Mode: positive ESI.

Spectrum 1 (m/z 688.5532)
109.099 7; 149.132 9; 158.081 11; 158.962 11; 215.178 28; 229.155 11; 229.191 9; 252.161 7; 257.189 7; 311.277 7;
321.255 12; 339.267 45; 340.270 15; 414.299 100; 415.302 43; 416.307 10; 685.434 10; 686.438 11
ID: [M+H]+ of C42H73NO6; a weak lead is CCCCCCCCCCCCCCCC(=O)OC1CCC2(C)C(CCC3C2CC(O)C2(C)C(C(C)CCC(=O)NCC(=O)O)CCC32)C1 or something close to it. Class: Steroids and steroid derivatives. Estimated probability 0.56. Observed at 10.2 min.
Fragment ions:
- m/z 414.299 C26H40NO3+
- m/z 339.267 C24H35O+
- m/z 321.255 C24H33+
- m/z 257.189 C18H25O+
- m/z 229.191 C17H25+
- m/z 229.155 C16H21O+
- m/z 215.178 C16H23+
- m/z 158.081 C7H12NO3+
- m/z 149.132 C11H17+
- m/z 109.099 C8H13+
Chance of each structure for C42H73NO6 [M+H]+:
- CCCCCCCCCCCCCCCC(=O)OC1CCC2(C)C(CCC3C2CC(O)C2(C)C(C(C)CCC(=O)NCC(=O)O)CCC32)C1 (0.56)
- CCCCCCCCCCCCCCCC(=O)OC1CC2C(CCC3CC(O)CCC32C)C2CCC(C(C)CCC(=O)NCC(=O)O)C12C (in silico) (0.03)
- not listed (0.41)

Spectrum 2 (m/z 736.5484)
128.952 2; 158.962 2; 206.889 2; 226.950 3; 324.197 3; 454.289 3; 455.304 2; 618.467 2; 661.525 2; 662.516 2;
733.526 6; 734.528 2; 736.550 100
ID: Ion formula probably C44H75NNaO6+. This scan alone may not settle the call. Observed at 10.2 min.

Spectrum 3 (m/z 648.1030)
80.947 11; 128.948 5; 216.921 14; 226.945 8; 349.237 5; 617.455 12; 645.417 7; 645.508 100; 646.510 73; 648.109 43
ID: Reads as inorganic or metal-containing ion. Estimated probability 0.80. Observed at 10.3 min.

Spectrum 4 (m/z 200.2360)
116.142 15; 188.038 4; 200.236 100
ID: The ion is C13H30N+. Class: Organonitrogen compounds. Estimated probability 0.91. Observed at 10.3 min.
Fragment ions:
- m/z 200.236 C13H30N+ precursor
- m/z 116.142 C7H18N+ loss of C6H12

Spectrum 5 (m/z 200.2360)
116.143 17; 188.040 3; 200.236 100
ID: The ion is C13H30N+. This scan alone may not settle the call. Estimated probability 0.97. Observed at 10.3 min.
Fragment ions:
- m/z 200.236 C13H30N+ precursor
- m/z 116.143 C7H18N+ loss of C6H12

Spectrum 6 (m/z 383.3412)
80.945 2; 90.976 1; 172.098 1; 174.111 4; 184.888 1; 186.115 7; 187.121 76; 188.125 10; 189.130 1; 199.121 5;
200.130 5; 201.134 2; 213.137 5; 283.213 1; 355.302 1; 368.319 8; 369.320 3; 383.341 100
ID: Ion formula probably C26H43N2+. Estimated probability 0.82. Observed at 10.4 min.
Fragment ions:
- m/z 383.341 C26H43N2+ precursor
- m/z 213.137 C14H17N2+
- m/z 199.121 C13H15N2+
- m/z 187.121 C12H15N2+

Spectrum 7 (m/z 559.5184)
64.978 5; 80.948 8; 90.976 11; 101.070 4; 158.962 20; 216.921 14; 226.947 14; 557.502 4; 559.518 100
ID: Reads as inorganic or metal-containing ion. Estimated probability 0.80. Observed at 10.7 min.

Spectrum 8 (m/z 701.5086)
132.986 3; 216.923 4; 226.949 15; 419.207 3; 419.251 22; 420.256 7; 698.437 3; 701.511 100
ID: Ion formula probably C44H70NaO5+. This scan alone may not settle the call. Observed at 10.8 min.

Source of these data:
Source: Homo sapiens
MS platform: maXis
Preparation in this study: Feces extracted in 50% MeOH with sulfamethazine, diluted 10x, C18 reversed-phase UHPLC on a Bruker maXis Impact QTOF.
This injection: method: C18 RP-UHPLC, Bruker maXis Impact; material: feces; treatment: no buffer; extract: 50% methanol; clinical group: HIV infection with opioid and methamphetamine addiction
Project: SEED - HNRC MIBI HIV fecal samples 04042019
Tags: CMI, SEED, HIV, fecal, Human
